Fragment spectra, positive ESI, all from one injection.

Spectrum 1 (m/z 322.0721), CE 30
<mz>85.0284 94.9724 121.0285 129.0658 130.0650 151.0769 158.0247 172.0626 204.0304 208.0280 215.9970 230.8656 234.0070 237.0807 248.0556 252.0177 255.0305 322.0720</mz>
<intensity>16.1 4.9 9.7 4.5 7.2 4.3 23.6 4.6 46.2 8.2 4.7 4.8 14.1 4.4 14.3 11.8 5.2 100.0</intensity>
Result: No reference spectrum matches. Formula: undetermined. By mass alone: 130.0650 C9H8N+, 129.0658 C5H9N2O2+, 85.0284 C4H5O2+.

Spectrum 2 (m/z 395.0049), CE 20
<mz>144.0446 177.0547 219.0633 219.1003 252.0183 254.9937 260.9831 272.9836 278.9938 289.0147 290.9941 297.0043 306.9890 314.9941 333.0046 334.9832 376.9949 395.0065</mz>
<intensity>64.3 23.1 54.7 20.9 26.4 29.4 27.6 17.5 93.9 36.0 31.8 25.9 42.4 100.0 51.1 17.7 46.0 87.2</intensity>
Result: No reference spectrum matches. Formula candidates: C13H13Cl2N2O8+, score 0.85. The first would be C13H12Cl2N2O8 as [M+H]+. Under C13H13Cl2N2O8+: peaks explained: 376.9949 C13H11Cl2N2O7+, 334.9832 C11H9Cl2N2O6+, 333.0046 C12H11Cl2N2O5+, 314.9941 C12H9Cl2N2O4+, 306.9890 C10H9Cl2N2O5+, 297.0043 C9H11Cl2N2O5+, 290.9941 C10H9Cl2N2O4+, 289.0147 C11H11Cl2N2O3+, 278.9938 C9H9Cl2N2O4+, 272.9836 C10H7Cl2N2O3+, 260.9831 C9H7Cl2N2O3+, 254.9937 C7H9Cl2N2O4+, 177.0547 C10H9O3+, 144.0446 C9H6NO+. Mass differences fit H2O to 376.9949, C2H4O2 to 334.9832.

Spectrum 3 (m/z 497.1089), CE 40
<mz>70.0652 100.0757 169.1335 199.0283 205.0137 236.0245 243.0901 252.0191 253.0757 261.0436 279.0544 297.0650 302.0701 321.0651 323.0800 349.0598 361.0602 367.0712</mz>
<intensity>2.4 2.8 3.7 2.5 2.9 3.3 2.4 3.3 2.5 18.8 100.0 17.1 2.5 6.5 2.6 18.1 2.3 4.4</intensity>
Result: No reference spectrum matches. Formula: undetermined.

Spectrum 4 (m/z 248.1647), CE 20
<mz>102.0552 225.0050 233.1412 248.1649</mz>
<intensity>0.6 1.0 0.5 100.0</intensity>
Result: Best ion formula, uncertain: C15H22NO2+.
Fragment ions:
- m/z 248.1649 C15H22NO2+ (precursor)
- m/z 233.1412 C14H19NO2+•
- m/z 102.0552 C4H8NO2+ (C11H14 lost)

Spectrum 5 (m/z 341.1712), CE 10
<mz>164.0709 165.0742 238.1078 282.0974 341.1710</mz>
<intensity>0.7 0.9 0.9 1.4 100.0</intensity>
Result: Best ion formula, uncertain: C16H25N2O6+.
Fragment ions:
- m/z 341.1710 C16H25N2O6+ (precursor)
- m/z 282.0974 C13H16NO6+ (C3H9N lost)
- m/z 238.1078 C12H16NO4+ (C4H9NO2 lost)
- m/z 164.0709 C9H10NO2+ (C7H15NO4 lost)

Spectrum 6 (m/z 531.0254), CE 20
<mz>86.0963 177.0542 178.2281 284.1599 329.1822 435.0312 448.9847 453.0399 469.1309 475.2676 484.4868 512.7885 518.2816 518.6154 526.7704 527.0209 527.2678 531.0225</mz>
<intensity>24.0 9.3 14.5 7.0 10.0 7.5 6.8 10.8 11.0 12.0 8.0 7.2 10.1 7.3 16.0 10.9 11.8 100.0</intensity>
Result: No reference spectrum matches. Formula: undetermined. By mass alone: 86.0963 C5H12N+.

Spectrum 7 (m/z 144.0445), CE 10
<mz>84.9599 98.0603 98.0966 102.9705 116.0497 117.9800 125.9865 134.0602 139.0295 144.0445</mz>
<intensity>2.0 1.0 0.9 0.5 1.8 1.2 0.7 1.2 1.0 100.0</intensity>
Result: Best ion formula, uncertain: C9H6NO+. This spectrum alone may not be enough to confirm it.

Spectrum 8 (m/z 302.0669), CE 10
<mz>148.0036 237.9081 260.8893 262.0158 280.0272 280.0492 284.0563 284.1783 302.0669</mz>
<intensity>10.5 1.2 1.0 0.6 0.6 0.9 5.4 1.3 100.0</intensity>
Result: Best ion formula, uncertain: C10H17NNaO6S+.
Fragment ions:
- m/z 302.0669 C10H17NNaO6S+ (precursor)
- m/z 284.0563 C10H15NNaO5S+ (H2O lost)

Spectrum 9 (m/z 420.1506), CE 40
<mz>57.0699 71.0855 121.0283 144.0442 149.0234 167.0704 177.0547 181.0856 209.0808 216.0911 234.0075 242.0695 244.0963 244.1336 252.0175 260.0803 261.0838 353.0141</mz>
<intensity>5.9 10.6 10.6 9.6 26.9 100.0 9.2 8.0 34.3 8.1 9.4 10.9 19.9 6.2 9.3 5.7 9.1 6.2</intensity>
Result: C17H26NO11+; most likely C17H22O11 as [M+NH4]+. No structure assigned.
Fragment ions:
- m/z 244.1336 C15H18NO2+ (C2H8O9 lost)
- m/z 244.0963 C14H14NO3+ (C3H12O8 lost)
- m/z 209.0808 C11H13O4+
- m/z 181.0856 C10H13O3+
- m/z 177.0547 C10H9O3+
- m/z 167.0704 C9H11O3+
- m/z 149.0234 C8H5O3+
- m/z 121.0283 C7H5O2+
- m/z 71.0855 C5H11+
- m/z 57.0699 C4H9+

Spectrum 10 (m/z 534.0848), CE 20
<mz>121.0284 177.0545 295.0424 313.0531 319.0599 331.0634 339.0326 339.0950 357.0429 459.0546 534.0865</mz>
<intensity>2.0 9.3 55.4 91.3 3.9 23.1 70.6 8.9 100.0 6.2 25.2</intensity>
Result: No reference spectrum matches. Formula candidates: C27H20NO9S+, score 0.11.

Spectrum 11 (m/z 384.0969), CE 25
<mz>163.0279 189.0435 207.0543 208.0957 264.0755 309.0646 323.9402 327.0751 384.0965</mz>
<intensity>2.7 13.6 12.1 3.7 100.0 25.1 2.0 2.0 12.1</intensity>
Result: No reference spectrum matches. Formula: undetermined. Mass differences fit C2H5NO2 to 309.0646.

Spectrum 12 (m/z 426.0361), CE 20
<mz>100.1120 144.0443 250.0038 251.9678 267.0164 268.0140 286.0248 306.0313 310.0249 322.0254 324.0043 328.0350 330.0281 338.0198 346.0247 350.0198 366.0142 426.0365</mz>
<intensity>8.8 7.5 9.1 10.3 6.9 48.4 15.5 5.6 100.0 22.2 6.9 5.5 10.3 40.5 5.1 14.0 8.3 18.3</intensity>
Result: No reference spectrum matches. Formula: undetermined. By mass alone: 144.0443 C9H6NO+, 100.1120 C6H14N+.

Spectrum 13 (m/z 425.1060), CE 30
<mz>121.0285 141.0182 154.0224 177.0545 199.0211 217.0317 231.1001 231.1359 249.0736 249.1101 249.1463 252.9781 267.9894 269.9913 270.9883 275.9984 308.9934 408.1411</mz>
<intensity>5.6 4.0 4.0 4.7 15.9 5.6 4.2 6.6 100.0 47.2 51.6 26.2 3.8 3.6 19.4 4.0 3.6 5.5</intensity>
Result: C17H22NaO11+; most likely C17H22O11 as [M+Na]+. No structure assigned.
Fragment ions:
- m/z 249.1101 C12H18NaO4+ (C5H4O7 lost)
- m/z 249.0736 C11H14NaO5+ (C6H8O6 lost)
- m/z 231.1359 C13H20NaO2+ (C4H2O9 lost)
- m/z 231.1001 C12H16NaO3+ (C5H6O8 lost)
- m/z 217.0317 C6H10NaO7+
- m/z 199.0211 C6H8NaO6+
- m/z 177.0545 C10H9O3+
- m/z 121.0285 C7H5O2+

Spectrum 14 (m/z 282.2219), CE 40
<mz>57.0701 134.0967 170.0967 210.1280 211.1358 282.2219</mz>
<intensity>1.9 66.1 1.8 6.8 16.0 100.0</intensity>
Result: [M+H]+ of C20H27N; best candidate, uncertain: N-phenyl-4-(2,4,4-trimethylpentan-2-yl)aniline, CC(C)(C)CC(C)(C)c1ccc(Nc2ccccc2)cc1.
Ranked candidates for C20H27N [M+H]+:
- 0.57 N-phenyl-4-(2,4,4-trimethylpentan-2-yl)aniline, CC(C)(C)CC(C)(C)c1ccc(Nc2ccccc2)cc1
- 0.10 DBDPA, CC(C)(C)c1ccc(Nc2ccc(C(C)(C)C)cc2)cc1
- 0.06 4-(2-methylheptan-2-yl)-N-phenylaniline, CCCCCC(C)(C)c1ccc(Nc2ccccc2)cc1
- 0.27 none of these
Fragment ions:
- m/z 282.2219 C20H28N+ (precursor)
- m/z 211.1358 C15H17N+•
- m/z 210.1280 C15H16N+ (C5H12 lost)
- m/z 134.0967 C9H12N+ (C11H16 lost)

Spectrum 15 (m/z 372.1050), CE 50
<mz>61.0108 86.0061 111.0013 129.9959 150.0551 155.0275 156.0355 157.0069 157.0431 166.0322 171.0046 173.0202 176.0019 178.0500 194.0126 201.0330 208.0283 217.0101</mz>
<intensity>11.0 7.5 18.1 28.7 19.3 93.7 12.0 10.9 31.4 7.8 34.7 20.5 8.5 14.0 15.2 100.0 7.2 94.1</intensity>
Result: Best ion formula, uncertain: C15H22N3O4S2+.
Fragment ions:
- m/z 217.0101 C7H9N2O2S2+ (C8H13NO2 lost)
- m/z 178.0500 C9H8NO3+ (C6H14N2OS2 lost)
- m/z 176.0019 C5H6NO4S+ (C10H16N2S lost)
- m/z 173.0202 C6H9N2S2+ (C9H13NO4 lost)
- m/z 171.0046 C6H7N2S2+
- m/z 166.0322 C8H8NOS+
- m/z 157.0431 C6H9N2OS+
- m/z 157.0069 C5H5N2O2S+
- m/z 156.0355 C6H8N2OS+•
- m/z 155.0275 C6H7N2OS+
- m/z 150.0551 C8H8NO2+
- m/z 129.9959 C4H4NO2S+
- m/z 111.0013 C4H3N2S+
- m/z 86.0061 C3H4NS+
- m/z 61.0108 C2H5S+

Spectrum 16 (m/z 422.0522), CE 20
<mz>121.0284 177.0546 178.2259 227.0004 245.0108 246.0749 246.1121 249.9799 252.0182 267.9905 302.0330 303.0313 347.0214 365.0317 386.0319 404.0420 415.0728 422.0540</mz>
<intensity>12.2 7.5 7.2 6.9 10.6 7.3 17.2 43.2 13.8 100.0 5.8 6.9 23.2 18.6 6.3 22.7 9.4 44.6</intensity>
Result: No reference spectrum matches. Formula: undetermined. Mass differences fit H2O to 404.0420, C2H5NO2 to 347.0214.

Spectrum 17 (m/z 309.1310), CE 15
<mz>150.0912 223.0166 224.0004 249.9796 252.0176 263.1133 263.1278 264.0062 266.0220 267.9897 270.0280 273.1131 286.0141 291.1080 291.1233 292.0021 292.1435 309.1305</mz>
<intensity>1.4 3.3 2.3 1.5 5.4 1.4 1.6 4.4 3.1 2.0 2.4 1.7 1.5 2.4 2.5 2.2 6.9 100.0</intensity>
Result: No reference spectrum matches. Formula: undetermined. By mass alone: 150.0912 C9H12NO+.

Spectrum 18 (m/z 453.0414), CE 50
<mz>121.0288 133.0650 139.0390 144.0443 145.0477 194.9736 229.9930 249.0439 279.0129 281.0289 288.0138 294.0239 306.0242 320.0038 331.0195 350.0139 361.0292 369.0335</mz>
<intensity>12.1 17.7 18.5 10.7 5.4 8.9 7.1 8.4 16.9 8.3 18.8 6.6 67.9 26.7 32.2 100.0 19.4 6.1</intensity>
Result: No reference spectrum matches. Formula: undetermined. By mass alone: 144.0443 C9H6NO+, 139.0390 C7H7O3+.

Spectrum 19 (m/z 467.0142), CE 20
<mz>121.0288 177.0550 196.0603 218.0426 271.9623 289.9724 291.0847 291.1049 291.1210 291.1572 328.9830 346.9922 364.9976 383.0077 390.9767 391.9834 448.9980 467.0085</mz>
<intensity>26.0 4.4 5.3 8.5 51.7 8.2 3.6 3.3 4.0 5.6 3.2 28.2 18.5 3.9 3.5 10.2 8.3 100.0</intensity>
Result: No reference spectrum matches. Formula candidates: C16H11N4O11S+, score 0.12. Mass differences fit C2H5NO2 to 391.9834.

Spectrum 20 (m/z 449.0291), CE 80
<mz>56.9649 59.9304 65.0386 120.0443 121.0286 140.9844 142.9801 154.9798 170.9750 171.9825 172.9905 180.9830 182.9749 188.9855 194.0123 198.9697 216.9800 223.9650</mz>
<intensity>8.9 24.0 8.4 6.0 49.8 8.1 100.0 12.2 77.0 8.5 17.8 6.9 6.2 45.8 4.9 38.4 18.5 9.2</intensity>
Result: Reads as inorganic or metal-containing ion.

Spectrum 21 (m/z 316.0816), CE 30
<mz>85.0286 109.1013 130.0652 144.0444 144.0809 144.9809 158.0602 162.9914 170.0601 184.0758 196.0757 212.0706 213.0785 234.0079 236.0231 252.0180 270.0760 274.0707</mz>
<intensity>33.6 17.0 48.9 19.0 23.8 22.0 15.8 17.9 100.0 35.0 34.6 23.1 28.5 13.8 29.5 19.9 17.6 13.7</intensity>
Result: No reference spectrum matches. Formula candidates: C16H14NO6+, score 0.88. The first would be C16H13NO6 as [M+H]+. Under C16H14NO6+: main product ions: 274.0707 C14H12NO5+, 270.0760 C15H12NO4+, 212.0706 C13H10NO2+, 196.0757 C13H10NO+, 184.0758 C12H10NO+, 170.0601 C11H8NO+, 158.0602 C10H8NO+, 144.0809 C10H10N+, 144.0444 C9H6NO+, 130.0652 C9H8N+, 85.0286 C4H5O2+. Mass differences fit C2H2O to 274.0707, CH2O2 to 270.0760.

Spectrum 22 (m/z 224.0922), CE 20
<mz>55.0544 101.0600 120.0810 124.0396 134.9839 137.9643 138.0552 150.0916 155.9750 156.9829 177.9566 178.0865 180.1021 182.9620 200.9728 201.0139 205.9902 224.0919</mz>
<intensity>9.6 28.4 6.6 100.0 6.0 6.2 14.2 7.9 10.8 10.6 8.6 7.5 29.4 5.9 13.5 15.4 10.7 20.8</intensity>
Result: C11H14NO4+; most likely C11H14NO4 as [M]+. No structure assigned.
Ranked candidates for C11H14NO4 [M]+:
- 0.15 O=C(O)CCCC[n+]1cccc(C(=O)O)c1 (in silico)
- 0.85 none of these
Fragment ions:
- m/z 224.0919 C11H14NO4+ (precursor)
- m/z 180.1021 C10H14NO2+ (CO2 lost)
- m/z 178.0865 C10H12NO2+ (CH2O2 lost)
- m/z 150.0916 C9H12NO+ (C2H2O3 lost)
- m/z 138.0552 C7H8NO2+ (C4H6O2 lost)
- m/z 124.0396 C6H6NO2+ (C5H8O2 lost)
- m/z 120.0810 C8H10N+ (C3H4O4 lost)
- m/z 101.0600 C5H9O2+ (C6H5NO2 lost)
- m/z 55.0544 C4H7+ (C7H7NO4 lost)

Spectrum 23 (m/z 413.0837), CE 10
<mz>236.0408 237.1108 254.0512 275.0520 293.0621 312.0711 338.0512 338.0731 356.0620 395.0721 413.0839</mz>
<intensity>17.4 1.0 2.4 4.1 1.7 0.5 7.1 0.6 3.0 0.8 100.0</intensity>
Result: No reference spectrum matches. Formula candidates: C16H17N2O11+, score 0.75. The first would be C16H16N2O11 as [M+H]+. Under C16H17N2O11+: assigned ions: 395.0721 C16H15N2O10+, 356.0620 C14H14NO10+, 338.0512 C14H12NO9+, 293.0621 C9H13N2O9+, 275.0520 C9H11N2O8+, 254.0512 C7H12NO9+, 236.0408 C7H10NO8+. Mass differences fit C2H5NO2 to 338.0512.

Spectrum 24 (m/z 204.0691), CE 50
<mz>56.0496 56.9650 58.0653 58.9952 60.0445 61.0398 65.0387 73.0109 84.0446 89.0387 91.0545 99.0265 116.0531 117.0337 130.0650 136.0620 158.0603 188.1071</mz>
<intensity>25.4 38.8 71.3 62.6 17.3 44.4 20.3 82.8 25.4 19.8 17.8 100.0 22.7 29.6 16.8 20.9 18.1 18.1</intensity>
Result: C8H14NO3S+; most likely C8H13NO3S as [M+H]+. No structure assigned.
Ranked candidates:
- 0.10 N-acetyl-S-allylcysteine, C=CCSCC(NC(C)=O)C(=O)O as [M+H]+
- 0.06 N-Acetyl-S- (3-hydroxypropyl)-cysteine, CC(=O)NC(CSCCCO)C(=O)O as [M+H-H2O]+
- 0.84 none of these
Fragment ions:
- m/z 117.0337 C8H5O+ (H9NO2S lost)
- m/z 116.0531 C5H10NS+ (C3H4O3 lost)
- m/z 99.0265 C5H7S+ (C3H7NO3 lost)
- m/z 91.0545 C7H7+ (CH7NO3S lost)
- m/z 89.0387 C7H5+ (CH9NO3S lost)
- m/z 84.0446 C4H6NO+ (C4H8O2S lost)
- m/z 73.0109 C3H5S+ (C5H9NO3 lost)
- m/z 65.0387 C5H5+ (C3H9NO3S lost)
- m/z 60.0445 C2H6NO+ (C6H8O2S lost)
- m/z 58.9952 C2H3S+ (C6H11NO3 lost)
- m/z 58.0653 C3H8N+ (C5H6O3S lost)
- m/z 56.0496 C3H6N+ (C5H8O3S lost)

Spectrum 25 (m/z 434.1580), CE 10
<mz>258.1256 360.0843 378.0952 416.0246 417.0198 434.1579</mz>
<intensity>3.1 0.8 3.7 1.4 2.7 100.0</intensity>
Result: C23H25NNaO6+; most likely C23H25NO6 as [M+Na]+. No structure assigned.
Fragment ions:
- m/z 434.1579 C23H25NNaO6+ (precursor)
- m/z 378.0952 C19H17NNaO6+ (C4H8 lost)
- m/z 360.0843 C19H15NNaO5+ (C4H10O lost)
- m/z 258.1256 C17H17NNa+ (C6H8O6 lost)

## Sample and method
Source given for the study: Homo sapiens
Title: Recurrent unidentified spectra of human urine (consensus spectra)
